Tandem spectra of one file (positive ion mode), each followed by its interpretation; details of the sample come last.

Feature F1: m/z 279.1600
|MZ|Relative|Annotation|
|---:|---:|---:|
|95.0696|1||
|149.0926|22||
|153.1958|1||
|164.1423|1||
|176.1604|2||
|181.1917|1||
|203.7608|3||
|205.1217|100|C13H17O2+|
|205.8497|9||
|262.2954|2||
ID: Ion C16H23O4+, likely [M+H]+ of C16H22O4; structure open. A better scan would help confirm this. (p = 0.83). RT = 23.5 min.
Structure candidates for C16H22O4 [M+H]+, most likely first: Diisobutyl phthalate, CC(C)COC(=O)c1ccccc1C(=O)OCC(C)C 14%; Dibutyl phthalate, CCCCOC(=O)c1ccccc1C(=O)OCCCC 6%; MEHP, CCCCC(CC)COC(=O)c1ccccc1C(=O)O 5%; Octyl hydrogen phthalate, CCCCCCCCOC(=O)c1ccccc1C(=O)O 4%; something else 71%

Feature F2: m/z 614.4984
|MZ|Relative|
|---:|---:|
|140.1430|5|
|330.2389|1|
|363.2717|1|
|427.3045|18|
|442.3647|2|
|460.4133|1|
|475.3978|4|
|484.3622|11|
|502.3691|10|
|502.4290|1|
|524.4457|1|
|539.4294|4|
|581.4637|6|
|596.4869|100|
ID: Ranked ion formulas (unconfirmed): C35H68NO7+ (score 0.89, explains 97%). The first would be C35H67NO7 as [M+H]+. If C35H68NO7+: peaks explained: 596.4869 C35H66NO6+, 539.4294 C32H59O6+, 502.3691 C27H52NO7+, 484.3622 C27H50NO6+, 475.3978 C27H55O6+, 427.3045 C24H43O6+, 140.1430 C9H18N+. Precursor loses H2O to 596.4869. RT = 23.7 min

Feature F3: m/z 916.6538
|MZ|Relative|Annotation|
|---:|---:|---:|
|95.0855|1||
|133.0857|13|C6H13O3+|
|177.1116|2||
|291.2682|1||
|309.2783|100|C20H37O2+|
|335.2943|1||
|353.3043|2||
ID: [M+NH4]+ of C46H90O16; probably CCCCCCCCC=CCCCCCCCC(=O)OCCOCCOCCOCCOCCOCCOCCOCCOCCOCCOCCOCCOCCOCCO or a near isomer. A better scan would help confirm this. (p = 0.70). RT = 23.8 min.
Structure candidates for C46H90O16 [M+NH4]+, most likely first: CCCCCCCCC=CCCCCCCCC(=O)OCCOCCOCCOCCOCCOCCOCCOCCOCCOCCOCCOCCOCCOCCO 70%; something else 30%

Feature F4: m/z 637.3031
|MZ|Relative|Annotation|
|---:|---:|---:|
|147.1162|1||
|239.0460|1||
|295.1089|1||
|337.0229|6||
|393.0852|15|C15H23O8P2+|
|469.1159|4|C21H27O8P2+|
|525.1791|37|C25H35O8P2+|
|581.2408|100|C29H43O8P2+|
|637.3030|14|precursor|
ID: Tentative composition C33H51O8P2+. This ion alone may not settle the call. (p = 0.69). RT = 23.9 min

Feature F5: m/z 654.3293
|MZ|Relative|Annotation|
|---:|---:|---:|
|107.9690|5||
|226.9389|5||
|260.7952|5||
|516.3084|6||
|525.1828|10|C25H35O8P2+|
|581.2402|100|C29H43O8P2+|
|637.3029|38|C33H51O8P2+|
ID: Tentative composition C33H54NO8P2+. (p = 0.58). RT = 23.9 min.
Structure candidates for C33H50O8P2 [M+NH4]+, most likely first: CC(C)(C)c1ccc(OP2(=O)OCC3(CO2)COP(=O)(Oc2ccc(C(C)(C)C)cc2C(C)(C)C)OC3)c(C(C)(C)C)c1 33%; something else 67%

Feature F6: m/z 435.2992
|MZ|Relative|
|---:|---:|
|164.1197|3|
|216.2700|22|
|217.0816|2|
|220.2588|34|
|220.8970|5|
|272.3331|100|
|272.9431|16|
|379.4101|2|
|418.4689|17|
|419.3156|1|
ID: Ion formula C28H39N2O2+; adduct and structure open. A better scan would help confirm this. Some main peaks are unassigned, so the spectrum may be mixed. RT = 24.1 min

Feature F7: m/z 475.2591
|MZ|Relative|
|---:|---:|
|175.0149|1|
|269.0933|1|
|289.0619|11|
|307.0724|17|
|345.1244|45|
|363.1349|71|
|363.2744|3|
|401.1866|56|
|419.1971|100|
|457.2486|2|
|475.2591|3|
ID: Ranked ion formulas (unconfirmed): C27H40O5P+ (score 0.45, explains 96%); C29H35N2O4+ (score 0.14, explains 94%). Precursor loses C4H8 to 419.1971. RT = 24.1 min

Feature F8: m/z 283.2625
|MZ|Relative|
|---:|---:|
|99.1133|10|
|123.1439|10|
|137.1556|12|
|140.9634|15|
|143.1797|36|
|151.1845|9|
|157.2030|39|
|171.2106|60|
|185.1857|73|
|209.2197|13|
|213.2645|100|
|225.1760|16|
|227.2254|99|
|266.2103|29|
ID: Tentative composition C18H35O2+. Some main peaks are unassigned, so the spectrum may be mixed. RT = 24.2 min

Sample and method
Source: Homo sapiens
Instrument: LTQ Orbitrap Velos
Run details: material: primary human airway epithelial cells; method: lipidomics LC-MS/MS positive mode, HSS T3 column, LTQ Orbitrap Velos; treatment: mock infection; time: 0 h
Title: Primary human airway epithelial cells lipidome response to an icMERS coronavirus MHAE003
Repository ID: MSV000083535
